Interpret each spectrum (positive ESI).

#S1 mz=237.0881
strong (>30%): 120.044 [C7H6NO+] 121.028 [C7H5O2+]
medium (5-30%): 162.057 121.048 92.050 [C6H6N+] 119.066 122.099
weak (<5%): 157.077 [C10H9N2+ (loss of CH4O4)] 193.139 99.008 [C4H3O3+] 130.099 94.020 106.038 163.061 120.079
Result: [M+H]+ of C11H12N2O4, probably 2-[(4-acetamidobenzoyl)amino]acetic acid, CC(=O)Nc1ccc(C(=O)NCC(=O)O)cc1. Likely class: Benzene and substituted derivatives. Elutes at 86 s.
Possible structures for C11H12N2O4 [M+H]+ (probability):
2-[(4-acetamidobenzoyl)amino]acetic acid, CC(=O)Nc1ccc(C(=O)NCC(=O)O)cc1, p=0.73
other, p=0.27

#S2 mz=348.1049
strong (>30%): 128.046 [C4H6N3O2+] 172.073 [C6H10N3O3+]
medium (5-30%): 126.079 113.023 [C5H5O3+] 141.019 [C6H5O4+] 101.024 [C4H5O3+] 85.028 [C4H5O2+] 173.075 129.048
weak (<5%): 131.034 [C5H7O4+] 348.102 [C12H18N3O9+ precursor] 137.071 [C7H9N2O+]
Result: [M+H]+ of C12H17N3O9; probably Cc1ncc([N+](=O)[O-])n1CCOC1OC(C(=O)O)C(O)C(O)C1O or a near isomer. Elutes at 46 s.
Possible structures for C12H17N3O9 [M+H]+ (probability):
Cc1ncc([N+](=O)[O-])n1CCOC1OC(C(=O)O)C(O)C(O)C1O, p=0.77
other, p=0.23

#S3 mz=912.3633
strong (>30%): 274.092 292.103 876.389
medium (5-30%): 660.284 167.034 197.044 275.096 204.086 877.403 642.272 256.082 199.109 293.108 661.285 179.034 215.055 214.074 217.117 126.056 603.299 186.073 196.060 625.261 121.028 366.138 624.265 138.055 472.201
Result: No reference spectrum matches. Formula: undetermined. Losses from the precursor: HCl to 876.389. Fragments with one fitting formula: 126.056 C6H8NO2+. Elutes at 56 s.

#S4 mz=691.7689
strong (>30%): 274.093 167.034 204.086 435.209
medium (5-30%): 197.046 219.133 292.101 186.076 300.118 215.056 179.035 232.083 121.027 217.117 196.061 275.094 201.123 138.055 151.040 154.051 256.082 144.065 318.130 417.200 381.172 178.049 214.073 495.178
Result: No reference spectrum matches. Formula: undetermined. Elutes at 54 s.

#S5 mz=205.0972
strong (>30%): 118.064 146.061 [C9H8NO+ (loss of C2H5NO)] 143.073 144.080 [C10H10N+ (loss of CH3NO2)]
medium (5-30%): 142.066 [C10H8N+ (loss of CH5NO2)] 115.052 132.080 [C9H10N+ (*Cc1c[nH]c2ccccc12)] 130.064 117.057 91.053 [C7H7+] 119.068 159.095 147.065 188.072 133.088 170.059 [C11H8NO+ (loss of H2O + NH3)] 92.059 160.077 128.050 [C9H6N+ (loss of C2H7NO2)] 171.064 131.070 103.055 [C8H7+]
weak (<5%): 173.084 124.076 [C7H10NO+ (loss of C4H3NO)] 105.067 [C3H9N2O2+] 145.059 158.084 162.080
Result: [M+H]+ of C11H12N2O2, probably Tryptophan, NC(Cc1c[nH]c2ccccc12)C(=O)O. Elutes at 63 s.
Possible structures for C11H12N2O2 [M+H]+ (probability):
Tryptophan, NC(Cc1c[nH]c2ccccc12)C(=O)O, p=0.70
other, p=0.30

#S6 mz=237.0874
strong (>30%): 120.044 [C7H6NO+]
medium (5-30%): 162.055 [C9H8NO2+ (*C(=O)c1ccc(NC(C)=O)cc1)] 121.049 110.062 111.095 85.075 [C4H9N2+]
weak (<5%): 108.045 [C6H6NO+] 121.027 [C7H5O2+] 123.151 188.088 92.048 113.110 120.017 145.071 169.120 163.061
Result: [M+H]+ of C11H12N2O4, probably 2-[(4-acetamidobenzoyl)amino]acetic acid, CC(=O)Nc1ccc(C(=O)NCC(=O)O)cc1. Elutes at 95 s.
Possible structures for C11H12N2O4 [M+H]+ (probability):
2-[(4-acetamidobenzoyl)amino]acetic acid, CC(=O)Nc1ccc(C(=O)NCC(=O)O)cc1, p=0.73
other, p=0.27

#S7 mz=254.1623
strong (>30%): 195.114 [C10H15N2O2+ (loss of CH5N3)]
medium (5-30%): 167.119 [C9H15N2O+ (loss of C2H5N3O)] 125.071 [C6H9N2O+] 98.060 [C5H8NO+] 196.117 254.162 [C11H20N5O2+ precursor]
weak (<5%): 194.130 [C10H16N3O+ (loss of CH4N2O)] 122.096
Result: [M+H]+ of C11H19N5O2; a weak lead is Verpacamide A, NC(N)=NCCCC1NC(=O)C2CCCN2C1=O or something close to it. Elutes at 38 s.
Possible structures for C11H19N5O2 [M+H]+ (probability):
Verpacamide A, NC(N)=NCCCC1NC(=O)C2CCCN2C1=O, p=0.68
other, p=0.32

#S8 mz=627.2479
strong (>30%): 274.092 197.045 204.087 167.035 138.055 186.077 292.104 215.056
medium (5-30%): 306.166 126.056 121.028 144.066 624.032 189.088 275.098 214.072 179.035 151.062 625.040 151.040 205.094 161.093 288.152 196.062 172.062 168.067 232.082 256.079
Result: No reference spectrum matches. Formula: undetermined. Fragments with one fitting formula: 144.066 C6H10NO3+, 126.056 C6H8NO2+. Elutes at 41 s.

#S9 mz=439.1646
strong (>30%): 174.059 [C7H12NO2S+] 106.065 [C7H8N+] 128.053 [C6H10NS+] 307.111 [C15H19N2O3S+] 177.103 [C10H13N2O+] 324.137
medium (5-30%): 189.070 191.085 175.087 [C10H11N2O+] 160.042 [C6H10NO2S+] 213.124 [C10H17N2O3+] 147.091 [C9H11N2+] 279.115 132.080 [C9H10N+] 107.069 325.143 151.086 [C8H11N2O+] 261.109 [C10H17N2O6+] 216.085 [C13H14NS+] 100.039 [C4H6NO2+] 146.061 289.100 [C15H17N2O2S+] 134.061 [C8H8NO+] 333.089 [C16H17N2O4S+] 259.073 201.068 [C8H13N2O2S+] 308.115 161.070 [C9H9N2O+]
Result: C19H27N4O6S+; most likely C19H26N4O6S as [M+H]+. No structure assigned. Elutes at 109 s.

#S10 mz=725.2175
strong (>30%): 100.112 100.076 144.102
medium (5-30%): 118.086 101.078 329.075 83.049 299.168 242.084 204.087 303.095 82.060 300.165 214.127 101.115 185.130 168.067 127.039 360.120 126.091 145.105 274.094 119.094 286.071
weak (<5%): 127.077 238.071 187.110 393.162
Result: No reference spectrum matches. Formula: undetermined. Fragments with one fitting formula: 118.086 C5H12NO2+, 100.112 C6H14N+. Elutes at 99 s.

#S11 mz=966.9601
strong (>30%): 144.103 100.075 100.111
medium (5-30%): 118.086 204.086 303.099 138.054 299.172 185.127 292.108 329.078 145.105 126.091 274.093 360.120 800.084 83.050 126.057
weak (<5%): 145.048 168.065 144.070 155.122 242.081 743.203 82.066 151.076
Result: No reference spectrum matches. Formula: undetermined. Fragments with one fitting formula: 144.103 C7H14NO2+, 118.086 C5H12NO2+, 100.111 C6H14N+, 83.050 C5H7O+. Elutes at 103 s.

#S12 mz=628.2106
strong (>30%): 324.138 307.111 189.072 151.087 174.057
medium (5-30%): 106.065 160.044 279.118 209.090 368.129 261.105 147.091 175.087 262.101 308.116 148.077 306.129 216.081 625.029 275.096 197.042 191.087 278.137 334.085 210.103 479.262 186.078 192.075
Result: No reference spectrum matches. Formula: undetermined. Fragments with one fitting formula: 147.091 C9H11N2+, 106.065 C7H8N+. Elutes at 80 s.

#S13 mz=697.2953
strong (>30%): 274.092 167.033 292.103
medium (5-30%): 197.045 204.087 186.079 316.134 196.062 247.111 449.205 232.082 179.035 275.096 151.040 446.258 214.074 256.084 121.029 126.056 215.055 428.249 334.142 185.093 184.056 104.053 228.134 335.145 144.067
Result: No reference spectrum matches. Formula: undetermined. Elutes at 103 s.

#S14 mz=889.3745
strong (>30%): 204.087 [C8H14NO5+] 233.150 [C10H21N2O4+] 274.094 [C11H16NO7+] 186.076 [C8H12NO4+]
medium (5-30%): 126.054 292.103 [C11H18NO8+] 205.092 436.228 144.068 275.099 366.143 [C20H20N3O4+] 234.153 528.664 515.710 276.097 187.144 [C9H19N2O2+] 256.004 [C4H6N3O10+] 316.107 [C19H14N3O2+] 148.095 276.186 310.106 [C18H16NO4+] 218.116 742.258 [C33H44NO18+] 293.105 132.094 197.046 513.089 97.025
Result: Best ion formula, uncertain: C35H61N4O22+. Elutes at 69 s.

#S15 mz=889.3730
strong (>30%): 233.150 [C10H21N2O4+] 204.088 [C8H14NO5+] 274.094 [C11H16NO7+] 186.077 [C8H12NO4+] 138.056 [C7H8NO2+]
medium (5-30%): 167.033 [C8H7O4+] 144.064 366.141 [C14H24NO10+] 275.092 292.101 436.228 187.141 596.720 126.054 [C6H8NO2+] 657.244 179.034 [C9H7O4+] 234.155 197.039 762.382 214.928 367.141 178.055 292.943 546.001 151.036 452.780 617.583 256.088 [C17H10N3+]
Result: Best ion formula, uncertain: C35H61N4O22+. Elutes at 67 s.

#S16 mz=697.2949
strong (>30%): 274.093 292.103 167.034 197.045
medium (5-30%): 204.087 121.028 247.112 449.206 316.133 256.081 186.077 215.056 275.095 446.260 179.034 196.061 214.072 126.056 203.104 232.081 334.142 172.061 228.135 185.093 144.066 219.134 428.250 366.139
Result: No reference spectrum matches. Formula: undetermined. Fragments with one fitting formula: 144.066 C6H10NO3+, 126.056 C6H8NO2+. Elutes at 101 s.

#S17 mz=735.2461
strong (>30%): 324.138 307.110
medium (5-30%): 175.086 [C10H11N2O+] 325.139 368.127 160.043 [C6H10NO2S+] 189.069 279.118 106.064 [C7H8N+] 174.059 [C7H12NO2S+] 151.088 [C8H11N2O+] 191.084 308.114 209.093 [C10H13N2O3+] 147.090 [C9H11N2+] 261.106 274.090 128.053 [C6H10NS+] 164.072 [C9H10NO2+] 306.128 326.141 278.132 134.059 176.089 679.360 333.085
weak (<5%): 289.105 262.083
Result: Best ion formula, uncertain: C32H43N6O10S2+. Elutes at 78 s.
Possible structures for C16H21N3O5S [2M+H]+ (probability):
CC1(C)SC(C(NC(=O)C(N)c2ccccc2)C(=O)O)NC1C(=O)O, p=0.30
other, p=0.70

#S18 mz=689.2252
strong (>30%): 274.092 [C11H16NO7+] 167.034 [C8H7O4+]
medium (5-30%): 204.087 [C8H14NO5+] 292.105 [C11H18NO8+] 197.045 [C9H9O5+] 435.210 138.055 [C7H8NO2+] 219.134 [C9H19N2O4+] 186.076 [C8H12NO4+] 275.093 121.028 [C7H5O2+] 417.195 [C16H33O12+] 179.033 [C9H7O4+] 144.064 214.070 [C9H12NO5+] 168.066 [C8H10NO3+] 238.069 215.057 126.057 217.120 178.049 [C9H8NO3+] 293.103 [C15H17O6+] 495.185 168.036 139.059 201.123 [C9H17N2O3+] 166.049 [C8H8NO3+] 256.084
Result: C25H41N2O20+; most likely C25H40N2O20 as [M+H]+. No structure assigned. Elutes at 52 s.

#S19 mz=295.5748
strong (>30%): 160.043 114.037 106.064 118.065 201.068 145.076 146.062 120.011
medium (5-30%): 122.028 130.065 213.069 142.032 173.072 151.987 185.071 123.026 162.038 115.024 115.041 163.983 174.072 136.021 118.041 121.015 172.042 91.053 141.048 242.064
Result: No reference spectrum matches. Formula: undetermined. Elutes at 104 s.

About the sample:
Organism: Mus musculus
Mass spectrometer: impact
Study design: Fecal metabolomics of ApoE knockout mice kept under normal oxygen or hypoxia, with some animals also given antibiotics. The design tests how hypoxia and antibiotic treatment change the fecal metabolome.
Genotype: ApoE knockout
Material: feces
Data set: ApoE-Knockout Mice Hypoxia Antibiotics
